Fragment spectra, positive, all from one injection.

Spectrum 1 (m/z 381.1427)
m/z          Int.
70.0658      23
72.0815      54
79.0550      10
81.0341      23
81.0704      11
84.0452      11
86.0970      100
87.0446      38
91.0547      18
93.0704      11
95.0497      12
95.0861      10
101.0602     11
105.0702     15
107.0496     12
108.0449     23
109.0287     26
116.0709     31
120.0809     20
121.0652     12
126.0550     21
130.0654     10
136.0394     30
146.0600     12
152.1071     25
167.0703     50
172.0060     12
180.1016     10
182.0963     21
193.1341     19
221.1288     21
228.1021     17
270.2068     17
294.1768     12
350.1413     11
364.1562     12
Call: Fragments with one fitting formula: 152.1071 C9H14NO+, 146.0600 C9H8NO+, 130.0654 C9H8N+, 126.0550 C6H8NO2+, 121.0652 C8H9O+, 120.0809 C8H10N+, 116.0709 C5H10NO2+, 109.0287 C6H5O2+, 108.0449 C6H6NO+, 107.0496 C7H7O+, 105.0702 C8H9+, 101.0602 C5H9O2+, 95.0861 C7H11+, 95.0497 C6H7O+, 93.0704 C7H9+, 91.0547 C7H7+, 87.0446 C4H7O2+, 86.0970 C5H12N+, 81.0704 C6H9+, 81.0341 C5H5O+. RT 10.2 min.

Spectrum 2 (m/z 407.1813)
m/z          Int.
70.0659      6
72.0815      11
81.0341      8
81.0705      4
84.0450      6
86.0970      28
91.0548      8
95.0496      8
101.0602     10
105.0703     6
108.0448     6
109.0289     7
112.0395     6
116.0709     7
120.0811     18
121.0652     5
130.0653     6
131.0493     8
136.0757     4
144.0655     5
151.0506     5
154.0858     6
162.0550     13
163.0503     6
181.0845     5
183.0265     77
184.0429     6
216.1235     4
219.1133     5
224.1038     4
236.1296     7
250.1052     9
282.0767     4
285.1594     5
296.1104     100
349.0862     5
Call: Fragments with one fitting formula: 144.0655 C6H10NO3+, 130.0653 C9H8N+, 120.0811 C8H10N+, 116.0709 C5H10NO2+, 112.0395 C5H6NO2+, 109.0289 C6H5O2+, 108.0448 C6H6NO+, 105.0703 C8H9+, 101.0602 C5H9O2+, 95.0496 C6H7O+, 91.0548 C7H7+, 86.0970 C5H12N+, 84.0450 C4H6NO+, 81.0341 C5H5O+. RT 10.2 min.

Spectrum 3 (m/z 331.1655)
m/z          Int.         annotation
72.0814      21           C4H10N+
74.0606      7            C3H8NO+
84.0449      4            C4H6NO+
86.0969      57           C5H12N+
91.0547      6            C7H7+
102.0553     9            C4H8NO2+
110.0967     6            C7H12N+
120.0661     11           C4H10NO3+
120.0809     25           C8H10N+
126.0550     21           C6H8NO2+
132.1020     5            C6H14NO2+
138.0913     25           C8H12NO+
140.1069     7            C8H14NO+
151.0389     6            C8H7O3+
158.1174     5            C8H16NO2+
177.0545     14           C10H9O3+
179.0338     4            C9H7O4+
184.0757     5            C12H10NO+
186.0912     100          C12H12NO+
191.0336     4            C10H7O4+
205.0493     5            C11H9O4+
207.0653     7            C11H11O4+
232.0964     5            C13H14NO3+ (C5H9NO lost)
233.0805     7            C13H13O4+ (C5H10N2 lost)
235.0599     8
257.0797     6
285.1591     8
295.0546     4
313.0664     5
331.1635     5            C18H23N2O4+ precursor
Call: Ion formula probably C18H23N2O4+. Estimated probability 0.60. RT 10.2 min.

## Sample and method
Instrument: Q Exactive
Run type: medium control
Extract: methanol
Dataset: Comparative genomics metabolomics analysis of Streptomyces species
